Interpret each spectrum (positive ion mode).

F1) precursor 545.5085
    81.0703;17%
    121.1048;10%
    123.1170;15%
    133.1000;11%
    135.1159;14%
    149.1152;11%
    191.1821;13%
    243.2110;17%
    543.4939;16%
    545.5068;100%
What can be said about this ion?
Ion formula probably C40H65+. Observed at 13.0 min.

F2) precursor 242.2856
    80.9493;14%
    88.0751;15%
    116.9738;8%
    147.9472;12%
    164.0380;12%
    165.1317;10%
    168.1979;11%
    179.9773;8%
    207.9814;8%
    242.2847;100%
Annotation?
Ion formula probably C16H36N+. A better scan would help confirm this. Observed at 13.0 min.

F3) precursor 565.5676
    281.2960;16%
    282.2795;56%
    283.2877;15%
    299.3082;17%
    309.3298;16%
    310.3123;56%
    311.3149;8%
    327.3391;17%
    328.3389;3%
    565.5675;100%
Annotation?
[M+H]+ of C36H72N2O2; probably N-[2-(hexadecanoylamino)ethyl]octadecanamide, CCCCCCCCCCCCCCCCCC(=O)NCCNC(=O)CCCCCCCCCCCCCCC or a near isomer. (p = 0.72). Observed at 13.0 min.
Ranked candidates for C36H72N2O2 [M+H]+: N-[2-(hexadecanoylamino)ethyl]octadecanamide, CCCCCCCCCCCCCCCCCC(=O)NCCNC(=O)CCCCCCCCCCCCCCC 0.72 | none of these 0.28
Annotated peaks: m/z 281.2960 C18H37N2+ | m/z 282.2795 C18H36NO+ | m/z 310.3123 C20H40NO+ | m/z 327.3391 C20H43N2O+ | m/z 565.5675 C36H73N2O2+ precursor

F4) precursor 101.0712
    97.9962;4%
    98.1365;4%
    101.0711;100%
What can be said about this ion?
Ion formula probably C4H9N2O+. A better scan would help confirm this. Observed at 13.1 min.

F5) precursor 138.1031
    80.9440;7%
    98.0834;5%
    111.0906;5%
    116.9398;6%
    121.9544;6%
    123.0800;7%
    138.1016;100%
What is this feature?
Ion formula probably C7H12N3+. Observed at 13.2 min.

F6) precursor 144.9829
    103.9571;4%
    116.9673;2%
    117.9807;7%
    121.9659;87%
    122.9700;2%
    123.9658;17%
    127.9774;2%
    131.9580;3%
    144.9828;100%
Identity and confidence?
Reads as inorganic or metal-containing ion. (p = 0.80). Observed at 13.2 min.

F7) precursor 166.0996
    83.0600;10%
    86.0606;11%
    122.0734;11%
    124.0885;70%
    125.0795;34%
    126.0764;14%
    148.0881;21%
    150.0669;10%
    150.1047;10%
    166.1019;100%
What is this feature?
Neutral losses: H2O to 148.0881, C2H2O to 124.0885. Low-mass fragments fit 86.0606 C4H8NO+. Observed at 13.2 min.

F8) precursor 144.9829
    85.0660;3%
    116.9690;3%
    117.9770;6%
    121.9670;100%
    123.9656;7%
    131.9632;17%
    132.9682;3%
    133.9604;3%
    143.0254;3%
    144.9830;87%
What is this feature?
Reads as inorganic or metal-containing ion. (p = 0.80). Observed at 13.2 min.

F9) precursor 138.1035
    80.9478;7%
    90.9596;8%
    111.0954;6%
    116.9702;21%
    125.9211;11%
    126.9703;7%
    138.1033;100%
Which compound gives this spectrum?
Ion formula probably C7H12N3+. A better scan would help confirm this. Observed at 13.2 min.

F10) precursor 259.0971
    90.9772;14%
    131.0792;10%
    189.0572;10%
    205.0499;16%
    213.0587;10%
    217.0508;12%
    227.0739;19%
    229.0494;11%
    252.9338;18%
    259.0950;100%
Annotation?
Ion formula probably C15H15O4+. Observed at 13.4 min.

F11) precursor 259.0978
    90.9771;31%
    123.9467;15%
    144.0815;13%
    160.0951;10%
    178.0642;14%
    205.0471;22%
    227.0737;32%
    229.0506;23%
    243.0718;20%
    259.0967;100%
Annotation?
Ion formula probably C15H15O4+. A better scan would help confirm this. Observed at 13.4 min.

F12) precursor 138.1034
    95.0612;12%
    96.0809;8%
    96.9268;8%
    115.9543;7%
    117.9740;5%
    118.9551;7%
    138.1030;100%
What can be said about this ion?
Ion formula probably C7H12N3+. A better scan would help confirm this. Observed at 13.4 min.

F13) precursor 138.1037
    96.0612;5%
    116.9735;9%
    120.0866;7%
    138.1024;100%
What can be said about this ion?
Ion formula probably C7H12N3+. A better scan would help confirm this. Observed at 13.5 min.

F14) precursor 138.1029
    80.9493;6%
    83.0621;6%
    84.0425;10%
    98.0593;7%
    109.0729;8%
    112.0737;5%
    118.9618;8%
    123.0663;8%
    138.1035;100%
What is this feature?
Ion formula probably C7H12N3+. A better scan would help confirm this. Observed at 13.5 min.

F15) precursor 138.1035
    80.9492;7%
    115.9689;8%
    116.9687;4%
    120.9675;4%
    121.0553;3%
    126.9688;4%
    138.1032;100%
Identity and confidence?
Ion formula probably C7H12N3+. A better scan would help confirm this. Observed at 13.6 min.

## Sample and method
Species: Citrus sinensis
MS platform: maXis 4G
Preparation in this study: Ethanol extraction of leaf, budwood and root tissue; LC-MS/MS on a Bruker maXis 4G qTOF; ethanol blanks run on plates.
Health: Sick
Strain: Hamlin scion
Extract: ethanol
Setting: orchard grove
Genotype: rootstock Swingle
Disease rating: 3.5
Material: Budwood
Project: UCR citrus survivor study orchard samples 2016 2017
